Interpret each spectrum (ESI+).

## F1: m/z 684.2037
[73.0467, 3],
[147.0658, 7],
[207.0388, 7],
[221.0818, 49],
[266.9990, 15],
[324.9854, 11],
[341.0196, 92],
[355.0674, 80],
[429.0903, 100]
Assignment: Reads as siloxane background ion. It comes off at 0.1 min.

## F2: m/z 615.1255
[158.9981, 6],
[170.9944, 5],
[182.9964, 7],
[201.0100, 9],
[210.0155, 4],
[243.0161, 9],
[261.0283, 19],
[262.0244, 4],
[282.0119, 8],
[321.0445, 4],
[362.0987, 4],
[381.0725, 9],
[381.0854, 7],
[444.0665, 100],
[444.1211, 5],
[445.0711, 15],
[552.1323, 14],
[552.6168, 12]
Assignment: Ion formula probably C23H23F7N4O6P+. It comes off at 0.7 min.

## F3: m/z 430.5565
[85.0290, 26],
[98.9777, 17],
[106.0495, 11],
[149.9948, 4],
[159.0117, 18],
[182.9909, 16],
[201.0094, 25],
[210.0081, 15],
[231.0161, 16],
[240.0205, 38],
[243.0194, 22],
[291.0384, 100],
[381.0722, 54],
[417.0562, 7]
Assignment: Small ions: 106.0495 C3H8NO3+, 85.0290 C4H5O2+. It comes off at 0.7 min.

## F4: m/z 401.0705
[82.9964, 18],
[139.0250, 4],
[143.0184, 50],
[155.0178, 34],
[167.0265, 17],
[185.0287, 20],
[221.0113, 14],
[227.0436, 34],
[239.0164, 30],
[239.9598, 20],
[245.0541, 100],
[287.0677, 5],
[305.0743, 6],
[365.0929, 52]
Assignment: Precursor loses HCl to 365.0929, C6H10O5 to 239.0164. It comes off at 0.7 min.

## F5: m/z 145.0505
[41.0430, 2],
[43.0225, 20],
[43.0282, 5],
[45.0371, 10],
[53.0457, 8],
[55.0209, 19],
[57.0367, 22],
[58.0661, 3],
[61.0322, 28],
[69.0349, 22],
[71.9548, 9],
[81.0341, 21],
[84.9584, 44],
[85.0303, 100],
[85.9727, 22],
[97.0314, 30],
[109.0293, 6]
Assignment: Ion formula probably C6H9O4+. A better scan would help confirm this. Some main peaks are unassigned, so the spectrum may be mixed. It comes off at 0.7 min.

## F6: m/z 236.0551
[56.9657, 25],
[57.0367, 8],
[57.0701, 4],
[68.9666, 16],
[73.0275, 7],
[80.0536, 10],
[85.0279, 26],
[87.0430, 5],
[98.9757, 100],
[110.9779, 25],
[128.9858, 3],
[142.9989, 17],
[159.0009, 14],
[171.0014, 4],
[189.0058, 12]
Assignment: Small ions: 142.9989 C5H3O5+, 87.0430 C4H7O2+, 73.0275 C3H5O2+. It comes off at 0.9 min.

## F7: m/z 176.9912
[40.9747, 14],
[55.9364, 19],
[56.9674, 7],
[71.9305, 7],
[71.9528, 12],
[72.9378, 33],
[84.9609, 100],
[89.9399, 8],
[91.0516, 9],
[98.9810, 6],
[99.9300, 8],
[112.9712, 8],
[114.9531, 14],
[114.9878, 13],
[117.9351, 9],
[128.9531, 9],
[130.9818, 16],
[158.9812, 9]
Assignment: Reads as inorganic or metal-containing ion. It comes off at 1.0 min.

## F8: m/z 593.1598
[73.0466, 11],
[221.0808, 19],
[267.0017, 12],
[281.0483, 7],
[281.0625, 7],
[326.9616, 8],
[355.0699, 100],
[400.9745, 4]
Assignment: Reads as siloxane background ion. It comes off at 1.8 min.

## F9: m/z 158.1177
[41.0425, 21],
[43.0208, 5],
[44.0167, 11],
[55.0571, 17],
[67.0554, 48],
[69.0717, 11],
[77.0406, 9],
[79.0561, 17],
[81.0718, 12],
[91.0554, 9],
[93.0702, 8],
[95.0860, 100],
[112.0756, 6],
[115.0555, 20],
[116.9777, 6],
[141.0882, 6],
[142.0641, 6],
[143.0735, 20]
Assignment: Composition C8H16NO2+; not identified further. Class: Carboxylic acids and derivatives. A better scan would help confirm this. It comes off at 2.2 min.
Annotated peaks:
  67.0554: C5H7+ (C3H9NO2 lost)
  91.0554: C7H7+ (CH9NO2 lost)
  93.0702: C7H9+ (CH7NO2 lost)
  95.0860: C7H11+ (CH5NO2 lost)
  112.0756: C6H10NO+ (C2H6O lost)

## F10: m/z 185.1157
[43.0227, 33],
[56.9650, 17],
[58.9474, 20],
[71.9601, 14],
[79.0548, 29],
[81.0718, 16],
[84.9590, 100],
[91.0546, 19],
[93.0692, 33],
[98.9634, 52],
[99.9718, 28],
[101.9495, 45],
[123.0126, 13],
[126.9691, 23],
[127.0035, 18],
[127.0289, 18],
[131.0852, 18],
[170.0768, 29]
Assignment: Precursor loses 3 H2O to 131.0852. It comes off at 2.3 min.

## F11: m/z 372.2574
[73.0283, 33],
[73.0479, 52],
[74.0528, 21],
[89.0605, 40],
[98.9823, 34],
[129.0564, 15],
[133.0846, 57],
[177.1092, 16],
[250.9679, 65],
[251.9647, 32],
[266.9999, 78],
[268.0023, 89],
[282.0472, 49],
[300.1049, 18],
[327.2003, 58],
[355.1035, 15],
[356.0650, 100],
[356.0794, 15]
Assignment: Precursor loses C2H7N to 327.2003. Small ions: 89.0605 C4H9O2+, 73.0283 C3H5O2+. It comes off at 2.3 min.

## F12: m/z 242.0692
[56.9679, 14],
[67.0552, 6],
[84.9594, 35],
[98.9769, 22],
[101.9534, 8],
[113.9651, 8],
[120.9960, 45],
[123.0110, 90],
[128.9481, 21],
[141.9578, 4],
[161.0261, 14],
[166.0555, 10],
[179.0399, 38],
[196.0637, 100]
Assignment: Ranked ion formulas (unconfirmed): C7H16NO6S+, score 0.38. Precursor loses CH2O2 to 196.0637. Small ions: 67.0552 C5H7+. It comes off at 2.4 min.

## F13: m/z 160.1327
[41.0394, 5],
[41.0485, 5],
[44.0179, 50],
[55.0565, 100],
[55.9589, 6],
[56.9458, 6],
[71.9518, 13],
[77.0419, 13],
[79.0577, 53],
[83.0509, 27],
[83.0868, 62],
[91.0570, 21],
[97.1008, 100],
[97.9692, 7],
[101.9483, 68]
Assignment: Composition C8H18NO2+; not identified further. Some main peaks are unassigned, so the spectrum may be mixed. It comes off at 2.4 min.

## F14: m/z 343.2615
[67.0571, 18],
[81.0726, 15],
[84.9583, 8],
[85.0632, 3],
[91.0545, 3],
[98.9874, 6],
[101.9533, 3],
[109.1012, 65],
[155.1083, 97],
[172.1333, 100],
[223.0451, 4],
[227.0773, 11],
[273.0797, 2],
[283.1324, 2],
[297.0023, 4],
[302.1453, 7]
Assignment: The ion at 172.1333 would be the monomer if this is a proton-bound dimer. Ranked ion formulas (unconfirmed): C18H35N2O4+, score 0.12. Small ions: 155.1083 C9H15O2+, 109.1012 C8H13+. It comes off at 2.8 min.

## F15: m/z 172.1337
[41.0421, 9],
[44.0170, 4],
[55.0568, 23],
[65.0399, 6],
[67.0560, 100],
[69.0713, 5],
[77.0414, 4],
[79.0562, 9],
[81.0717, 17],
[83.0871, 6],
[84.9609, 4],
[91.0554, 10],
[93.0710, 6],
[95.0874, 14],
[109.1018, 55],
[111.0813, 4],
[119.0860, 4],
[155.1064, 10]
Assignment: Composition C9H18NO2+; not identified further. A better scan would help confirm this. Some main peaks are unassigned, so the spectrum may be mixed. It comes off at 2.8 min.

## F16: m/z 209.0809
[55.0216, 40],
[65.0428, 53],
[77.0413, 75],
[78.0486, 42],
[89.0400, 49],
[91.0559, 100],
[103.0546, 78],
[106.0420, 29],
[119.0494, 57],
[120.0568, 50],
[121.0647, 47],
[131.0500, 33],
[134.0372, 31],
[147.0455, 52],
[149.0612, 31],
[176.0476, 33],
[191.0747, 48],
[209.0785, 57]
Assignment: Small ions: 103.0546 C8H7+, 89.0400 C7H5+. It comes off at 3.0 min.

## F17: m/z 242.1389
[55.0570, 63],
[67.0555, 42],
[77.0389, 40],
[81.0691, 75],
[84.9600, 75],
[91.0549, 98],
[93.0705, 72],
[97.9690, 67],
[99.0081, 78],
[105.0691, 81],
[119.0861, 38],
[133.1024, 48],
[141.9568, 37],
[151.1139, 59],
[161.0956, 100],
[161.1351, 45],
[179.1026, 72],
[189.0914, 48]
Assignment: Ion formula probably C12H20NO4+. It comes off at 3.2 min.
Annotated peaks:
  67.0555: C5H7+
  77.0389: C6H5+
  81.0691: C6H9+
  91.0549: C7H7+
  93.0705: C7H9+
  99.0081: C4H3O3+
  105.0691: C8H9+
  119.0861: C9H11+
  133.1024: C10H13+
  161.0956: C11H13O+ (CH7NO3 lost)
  189.0914: C12H13O2+ (2 H2O + NH3 lost)

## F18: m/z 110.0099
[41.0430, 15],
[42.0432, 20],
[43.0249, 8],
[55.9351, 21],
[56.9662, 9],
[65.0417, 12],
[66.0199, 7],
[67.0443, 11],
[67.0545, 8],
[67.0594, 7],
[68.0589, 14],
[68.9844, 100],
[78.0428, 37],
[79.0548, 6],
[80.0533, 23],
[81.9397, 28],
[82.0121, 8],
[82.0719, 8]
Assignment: No confident match or formula. It comes off at 3.3 min.

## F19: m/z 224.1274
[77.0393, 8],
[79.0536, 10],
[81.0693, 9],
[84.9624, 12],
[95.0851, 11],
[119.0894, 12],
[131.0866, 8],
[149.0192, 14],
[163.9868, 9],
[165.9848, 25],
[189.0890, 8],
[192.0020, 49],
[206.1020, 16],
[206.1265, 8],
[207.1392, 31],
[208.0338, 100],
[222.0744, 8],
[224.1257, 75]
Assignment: Composition C10H19NNaO3+; not identified further. Another ion of the same compound would help confirm this. Some main peaks are unassigned, so the spectrum may be mixed. It comes off at 3.3 min.

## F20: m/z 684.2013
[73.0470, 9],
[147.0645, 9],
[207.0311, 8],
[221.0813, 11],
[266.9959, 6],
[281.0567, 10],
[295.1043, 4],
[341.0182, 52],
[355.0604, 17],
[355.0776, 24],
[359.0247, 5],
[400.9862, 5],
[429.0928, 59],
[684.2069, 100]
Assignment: Reads as siloxane background ion. It comes off at 3.4 min.

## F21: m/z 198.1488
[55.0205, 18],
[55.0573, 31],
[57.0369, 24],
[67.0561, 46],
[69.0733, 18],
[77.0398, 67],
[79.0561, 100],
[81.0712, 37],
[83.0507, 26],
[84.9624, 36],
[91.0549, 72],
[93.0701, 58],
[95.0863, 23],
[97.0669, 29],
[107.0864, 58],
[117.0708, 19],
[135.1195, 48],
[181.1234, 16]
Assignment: Composition C11H20NO2+; not identified further. A better scan would help confirm this. It comes off at 3.6 min.

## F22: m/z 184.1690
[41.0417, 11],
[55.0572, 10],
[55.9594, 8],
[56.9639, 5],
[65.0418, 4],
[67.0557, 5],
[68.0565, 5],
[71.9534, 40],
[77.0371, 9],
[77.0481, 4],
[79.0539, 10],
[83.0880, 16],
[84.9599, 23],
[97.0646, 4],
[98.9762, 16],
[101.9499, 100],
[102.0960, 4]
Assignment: Ion formula probably C11H22NO+. Another ion of the same compound would help confirm this. Some main peaks are unassigned, so the spectrum may be mixed. It comes off at 4.0 min.

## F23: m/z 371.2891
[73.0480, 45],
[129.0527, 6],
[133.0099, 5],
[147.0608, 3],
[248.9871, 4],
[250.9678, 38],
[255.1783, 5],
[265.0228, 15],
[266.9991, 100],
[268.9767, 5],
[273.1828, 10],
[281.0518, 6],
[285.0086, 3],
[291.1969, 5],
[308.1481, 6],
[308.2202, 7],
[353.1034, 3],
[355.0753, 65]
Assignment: Reads as siloxane background ion. It comes off at 4.0 min.

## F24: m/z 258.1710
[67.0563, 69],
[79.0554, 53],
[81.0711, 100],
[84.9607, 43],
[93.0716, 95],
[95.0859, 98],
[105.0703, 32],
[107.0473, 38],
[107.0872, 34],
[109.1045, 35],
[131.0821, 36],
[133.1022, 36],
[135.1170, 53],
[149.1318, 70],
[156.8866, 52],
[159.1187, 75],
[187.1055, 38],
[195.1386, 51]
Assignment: Ion formula probably C13H24NO4+. Some main peaks are unassigned, so the spectrum may be mixed. It comes off at 4.1 min.

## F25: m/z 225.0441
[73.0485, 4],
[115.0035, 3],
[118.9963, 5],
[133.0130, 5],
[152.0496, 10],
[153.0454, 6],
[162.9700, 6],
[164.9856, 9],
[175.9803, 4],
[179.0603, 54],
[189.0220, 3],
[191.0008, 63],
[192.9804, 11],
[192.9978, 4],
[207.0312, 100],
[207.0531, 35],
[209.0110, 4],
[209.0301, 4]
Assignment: Reads as siloxane background ion. A better scan would help confirm this. It comes off at 4.1 min.

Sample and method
Source given for the study: unidentified soil organisms
MS platform: TripleTOF 5600
Method: positive mode, TripleTOF 5600
Material: soil
Title: Nitrogen deposition soil samples
Tags: untargeted soil metabolomics
MassIVE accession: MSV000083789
